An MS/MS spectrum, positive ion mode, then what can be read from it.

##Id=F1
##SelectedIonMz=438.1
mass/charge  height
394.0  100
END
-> Likely inorganic or metal-containing ion. Confidence 0.65.

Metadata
Acquired on: LTQ-FT
